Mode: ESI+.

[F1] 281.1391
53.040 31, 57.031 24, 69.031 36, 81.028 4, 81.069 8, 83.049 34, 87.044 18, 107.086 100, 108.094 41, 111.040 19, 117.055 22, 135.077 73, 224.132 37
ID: Ion formula probably C15H21O5+. (p = 0.81). tR 1532 s.
Fragment ions: 53.040 C4H5+ | 81.069 C6H9+ | 83.049 C5H7O+ | 87.044 C4H7O2+ | 107.086 C8H11+ | 117.055 C5H9O3+

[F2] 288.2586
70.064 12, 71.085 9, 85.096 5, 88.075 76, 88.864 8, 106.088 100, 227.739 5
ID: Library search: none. No confident formula. By mass alone: 88.075 C4H10NO+, 71.085 C5H11+, 70.064 C4H8N+. tR 1538 s.

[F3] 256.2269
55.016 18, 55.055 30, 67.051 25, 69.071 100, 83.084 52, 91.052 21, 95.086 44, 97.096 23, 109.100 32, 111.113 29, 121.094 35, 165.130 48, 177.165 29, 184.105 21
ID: Ion formula probably C15H30NO2+. (p = 0.87). tR 1541 s.
Fragment ions: 55.055 C4H7+ | 69.071 C5H9+ | 83.084 C6H11+ | 95.086 C7H11+ | 109.100 C8H13+ | 177.165 C13H21+ (loss of C2H9NO2)

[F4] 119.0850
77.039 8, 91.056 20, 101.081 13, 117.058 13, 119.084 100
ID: Ion formula probably C9H11+. tR 1542 s.

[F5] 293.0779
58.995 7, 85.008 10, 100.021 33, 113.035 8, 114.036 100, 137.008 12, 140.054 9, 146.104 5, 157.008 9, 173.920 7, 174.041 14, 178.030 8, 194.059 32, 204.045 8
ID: Ion formula probably C14H17N2OS2+. (p = 0.57). tR 1546 s.
Fragment ions: 58.995 C2H3S+ | 100.021 C4H6NS+ | 114.036 C5H8NS+ | 137.008 C4H9OS2+ | 140.054 C7H10NS+ | 174.041 C7H12NS2+ | 178.030 C9H8NOS+ | 204.045 C11H10NOS+ (loss of C3H7NS)

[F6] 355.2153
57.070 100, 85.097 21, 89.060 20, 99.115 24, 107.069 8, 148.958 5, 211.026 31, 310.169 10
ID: [M+H]+ of C16H34O6S; a weak lead is 2-(2-dodecoxyethoxy)ethyl hydrogen sulfate, CCCCCCCCCCCCOCCOCCOS(=O)(=O)O or something close to it. (p = 0.65). tR 1558 s.
Chance of each structure for C16H34O6S [M+H]+: 2-(2-dodecoxyethoxy)ethyl hydrogen sulfate, CCCCCCCCCCCCOCCOCCOS(=O)(=O)O (0.65) | none of these (0.35)
Fragment ions: 57.070 C4H9+ | 89.060 C4H9O2+ | 99.115 C7H15+ | 107.069 C4H11O3+

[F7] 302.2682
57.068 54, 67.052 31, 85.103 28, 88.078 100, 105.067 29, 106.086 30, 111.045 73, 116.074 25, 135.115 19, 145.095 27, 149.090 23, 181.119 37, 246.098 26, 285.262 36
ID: Ion formula probably C17H36NO3+. Much of the strong signal is not assigned to this ion. tR 1560 s.

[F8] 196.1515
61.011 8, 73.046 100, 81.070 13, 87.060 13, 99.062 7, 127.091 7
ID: Likely siloxane background ion. (p = 0.95). tR 1561 s.

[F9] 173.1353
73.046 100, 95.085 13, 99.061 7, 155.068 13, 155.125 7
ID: Likely siloxane background ion. (p = 0.95). tR 1567 s.

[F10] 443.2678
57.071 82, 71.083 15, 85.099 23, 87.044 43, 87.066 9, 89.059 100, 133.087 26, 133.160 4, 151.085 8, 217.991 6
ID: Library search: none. No confident formula. By mass alone: 89.059 C4H9O2+, 87.044 C4H7O2+, 85.099 C6H13+, 57.071 C4H9+. tR 1569 s.

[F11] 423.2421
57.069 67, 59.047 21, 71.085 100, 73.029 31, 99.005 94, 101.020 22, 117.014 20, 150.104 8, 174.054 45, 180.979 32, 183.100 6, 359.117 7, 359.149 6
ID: [M+H]+ of C20H38O7S; a weak lead is Docusate, CCCCC(CC)COC(=O)CC(C(=O)OCC(CC)CCCC)S(=O)(=O)O or something close to it. (p = 0.61). tR 1573 s.
Chance of each structure for C20H38O7S [M+H]+: Docusate, CCCCC(CC)COC(=O)CC(C(=O)OCC(CC)CCCC)S(=O)(=O)O (0.45) | 1,4-dioctoxy-1,4-dioxobutane-2-sulfonic acid, CCCCCCCCOC(=O)CC(C(=O)OCCCCCCCC)S(=O)(=O)O (0.09) | 3,4-bis(2-ethylhexoxy)-1,4-dioxobutane-1-sulfonic acid, CCCCC(CC)COC(=O)C(CC(=O)S(=O)(=O)O)OCC(CC)CCCC (0.06) | 1,4-di(octan-3-yloxy)-1,4-dioxobutane-2-sulfonic acid, CCCCCC(CC)OC(=O)CC(C(=O)OC(CC)CCCCC)S(=O)(=O)O (0.04) | 1,4-bis(6-methylheptoxy)-1,4-dioxobutane-2-sulfonic acid, CC(C)CCCCCOC(=O)CC(C(=O)OCCCCCC(C)C)S(=O)(=O)O (0.03) | none of these (0.33)
Fragment ions: 57.069 C4H9+ | 59.047 C3H7O+ | 71.085 C5H11+ | 73.029 C3H5O2+ | 180.979 C4H5O6S+ | 183.100 C10H15O3+

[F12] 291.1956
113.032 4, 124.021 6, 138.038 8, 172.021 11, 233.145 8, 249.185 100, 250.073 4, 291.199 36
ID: [M+H]+ of C18H26O3; best candidate, uncertain: Octinoxate, CCCCC(CC)COC(=O)C=Cc1ccc(OC)cc1. This scan alone may not settle the call. (p = 0.54). tR 1585 s.
Chance of each structure for C18H26O3 [M+H]+: Octinoxate, CCCCC(CC)COC(=O)C=Cc1ccc(OC)cc1 (0.54) | COc1cc(C)c(OC(C)=O)c2c1C(C)CCC2C(C)C (0.03) | none of these (0.43)
Fragment ions: 249.185 C16H25O2+ (loss of C2H2O)

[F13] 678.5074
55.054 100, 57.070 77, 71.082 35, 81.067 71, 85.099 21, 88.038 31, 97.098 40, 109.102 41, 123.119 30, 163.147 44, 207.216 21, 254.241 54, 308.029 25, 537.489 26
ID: C36H73NO8P+; most likely C36H72NO8P as [M+H]+. No structure assigned. Likely class: Glycerophospholipids. (p = 0.85). tR 1587 s.
Fragment ions: 55.054 C4H7+ | 57.070 C4H9+ | 88.038 C3H6NO2+ | 109.102 C8H13+ | 163.147 C12H19+ | 537.489 C34H65O4+

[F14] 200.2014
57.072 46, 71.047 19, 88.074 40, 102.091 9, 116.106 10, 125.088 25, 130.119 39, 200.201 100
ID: C12H26NO+; most likely C12H25NO as [M+H]+. No structure assigned. tR 1588 s.

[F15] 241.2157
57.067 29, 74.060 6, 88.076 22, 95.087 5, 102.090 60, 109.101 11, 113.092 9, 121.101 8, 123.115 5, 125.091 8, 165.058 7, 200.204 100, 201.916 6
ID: The ion is C15H29O2+. This scan alone may not settle the call. Much of the strong signal is not assigned to this ion. tR 1589 s.

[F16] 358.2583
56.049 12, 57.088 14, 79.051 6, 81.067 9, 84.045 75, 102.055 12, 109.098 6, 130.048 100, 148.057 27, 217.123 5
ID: Likely 2-(tetradecanoylamino)pentanedioic acid, CCCCCCCCCCCCCC(=O)NC(CCC(=O)O)C(=O)O or a close isomer (C19H35NO5, [M+H]+). (p = 0.82). tR 1590 s.
Chance of each structure for C19H35NO5 [M+H]+: 2-(tetradecanoylamino)pentanedioic acid, CCCCCCCCCCCCCC(=O)NC(CCC(=O)O)C(=O)O (0.82) | none of these (0.18)
Fragment ions: 56.049 C3H6N+ | 84.045 C4H6NO+ | 102.055 C4H8NO2+ | 130.048 C5H8NO3+

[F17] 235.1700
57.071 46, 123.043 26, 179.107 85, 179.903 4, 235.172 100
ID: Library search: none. Tentative formulas, best first: C15H23O2+ (87% of fragment height). Assuming C15H23O2+: fragment formulas: 179.107 C11H15O2+, 123.043 C7H7O2+, 57.071 C4H9+. Neutral losses: C4H8 to 179.107. tR 1608 s.

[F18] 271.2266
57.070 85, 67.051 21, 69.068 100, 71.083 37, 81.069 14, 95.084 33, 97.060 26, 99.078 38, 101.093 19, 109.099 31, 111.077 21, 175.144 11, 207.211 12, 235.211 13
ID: C16H31O3+; most likely C16H30O3 as [M+H]+. No structure assigned. (p = 0.72). tR 1608 s.
Fragment ions: 57.070 C4H9+ | 69.068 C5H9+ | 81.069 C6H9+ | 95.084 C7H11+ | 207.211 C15H27+ (loss of CH2O2 + H2O)

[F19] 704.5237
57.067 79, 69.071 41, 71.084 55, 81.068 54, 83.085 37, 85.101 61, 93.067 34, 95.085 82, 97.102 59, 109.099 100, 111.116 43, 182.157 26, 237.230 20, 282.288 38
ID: Ion formula probably C38H75NO8P+. (p = 0.60). tR 1615 s.
Chance of each structure for C38H74NO8P [M+H]+: CCCCCCCCCCCCCCCC(=O)OCC(COP(=O)(O)OCCN)OC(=O)CCCCCCCC1CC1CCCCCC (0.06) | none of these (0.94)
Fragment ions: 69.071 C5H9+ | 71.084 C5H11+ | 83.085 C6H11+ | 85.101 C6H13+ | 95.085 C7H11+ | 97.102 C7H13+ | 111.116 C8H15+

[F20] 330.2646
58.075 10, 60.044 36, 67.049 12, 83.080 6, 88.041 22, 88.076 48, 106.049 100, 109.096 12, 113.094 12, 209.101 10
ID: C18H36NO4+; most likely C18H35NO4 as [M+H]+. No structure assigned. (p = 0.75). tR 1616 s.
Fragment ions: 60.044 C2H6NO+ | 88.041 C3H6NO2+ | 88.076 C4H10NO+ | 106.049 C3H8NO3+

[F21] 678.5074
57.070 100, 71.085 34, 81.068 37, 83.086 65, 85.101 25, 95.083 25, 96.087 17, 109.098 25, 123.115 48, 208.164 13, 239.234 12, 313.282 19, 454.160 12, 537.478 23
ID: Ion formula probably C36H73NO8P+. Likely class: Glycerophospholipids. (p = 0.84). tR 1617 s.
Fragment ions: 57.070 C4H9+ | 71.085 C5H11+ | 83.086 C6H11+ | 85.101 C6H13+ | 123.115 C9H15+ | 239.234 C16H31O+

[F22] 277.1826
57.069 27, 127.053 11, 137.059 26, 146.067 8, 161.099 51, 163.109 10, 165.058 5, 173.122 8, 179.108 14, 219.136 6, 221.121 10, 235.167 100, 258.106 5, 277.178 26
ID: C17H25O3+; most likely C17H24O3 as [M+H]+. No structure assigned. (p = 0.84). tR 1617 s.
Chance of each structure for C17H24O3 [M+H]+: (2,6-ditert-butyl-4-formylphenyl) acetate, CC(=O)Oc1c(C(C)(C)C)cc(C=O)cc1C(C)(C)C (0.06) | (2,4-ditert-butyl-6-formylphenyl) acetate, CC(=O)Oc1c(C=O)cc(C(C)(C)C)cc1C(C)(C)C (0.04) | (3,6-ditert-butyl-2-formylphenyl) acetate, CC(=O)Oc1c(C(C)(C)C)ccc(C(C)(C)C)c1C=O (0.04) | none of these (0.86)
Fragment ions: 57.069 C4H9+ | 127.053 C10H7+ | 137.059 C8H9O2+ | 179.108 C11H15O2+ (loss of C6H10O) | 219.136 C14H19O2+ (loss of C3H6O) | 235.167 C15H23O2+ (loss of C2H2O) | 277.178 C17H25O3+ (precursor)

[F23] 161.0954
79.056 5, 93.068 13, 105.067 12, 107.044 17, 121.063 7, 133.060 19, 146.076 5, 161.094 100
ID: The ion is C11H13O+. This scan alone may not settle the call. tR 1623 s.

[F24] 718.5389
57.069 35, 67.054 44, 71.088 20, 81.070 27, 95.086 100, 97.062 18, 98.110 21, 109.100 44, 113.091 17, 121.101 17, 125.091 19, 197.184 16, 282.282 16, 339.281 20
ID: C39H77NO8P+; most likely C39H73O8P as [M+NH4]+. No structure assigned. Likely class: Glycerophospholipids. (p = 0.86). tR 1624 s.
Fragment ions: 57.069 C4H9+ | 67.054 C5H7+ | 81.070 C6H9+ | 95.086 C7H11+ | 109.100 C8H13+ | 121.101 C9H13+ | 282.282 C18H36NO+

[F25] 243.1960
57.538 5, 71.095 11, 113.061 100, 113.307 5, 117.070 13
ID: Ion formula probably C14H27O3+. (p = 0.52). tR 1630 s.
Chance of each structure for C14H26O3 [M+H]+: 2-(2-ethylhexoxy)ethyl 2-methylprop-2-enoate, C=C(C)C(=O)OCCOCC(CC)CCCC (0.28) | none of these (0.72)
Fragment ions: 113.061 C6H9O2+ | 117.070 C9H9+

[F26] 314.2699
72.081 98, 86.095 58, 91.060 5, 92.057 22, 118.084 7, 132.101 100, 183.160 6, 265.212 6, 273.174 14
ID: [M+H]+ of C18H35NO3; a weak lead is 2-(dodecanoylamino)-4-methylpentanoic acid, CCCCCCCCCCCC(=O)NC(CC(C)C)C(=O)O or something close to it. (p = 0.63). tR 1638 s.
Chance of each structure for C18H35NO3 [M+H]+: 2-(dodecanoylamino)-4-methylpentanoic acid, CCCCCCCCCCCC(=O)NC(CC(C)C)C(=O)O (0.49) | 2-(dodecanoylamino)hexanoic acid, CCCCCCCCCCCC(=O)NC(CCCC)C(=O)O (0.07) | 2-(dodecanoylamino)-3-methylpentanoic acid, CCCCCCCCCCCC(=O)NC(C(=O)O)C(C)CC (0.06) | none of these (0.38)
Fragment ions: 72.081 C4H10N+ | 86.095 C5H12N+ | 118.084 C5H12NO2+ | 132.101 C6H14NO2+

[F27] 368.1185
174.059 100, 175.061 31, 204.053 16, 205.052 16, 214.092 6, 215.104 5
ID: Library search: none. No confident formula. tR 1640 s.

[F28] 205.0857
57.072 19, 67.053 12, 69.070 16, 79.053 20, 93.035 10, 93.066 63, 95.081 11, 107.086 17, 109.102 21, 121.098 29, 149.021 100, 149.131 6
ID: The ion is C12H13O3+. This scan alone may not settle the call. Much of the strong signal is not assigned to this ion. tR 1643 s.

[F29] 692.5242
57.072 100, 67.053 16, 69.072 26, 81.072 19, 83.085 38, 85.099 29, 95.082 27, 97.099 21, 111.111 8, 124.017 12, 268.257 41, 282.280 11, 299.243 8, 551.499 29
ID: The ion is C37H75NO8P+. Much of the strong signal is not assigned to this ion. tR 1643 s.

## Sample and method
Source: Streptomyces sp.
Instrument: 6530A Q-TOF LC/MS
Latitude and longitude as deposited: 18.06 N, 89.48 W
Dataset: Mexican Actinobacterial Isolates
Tags: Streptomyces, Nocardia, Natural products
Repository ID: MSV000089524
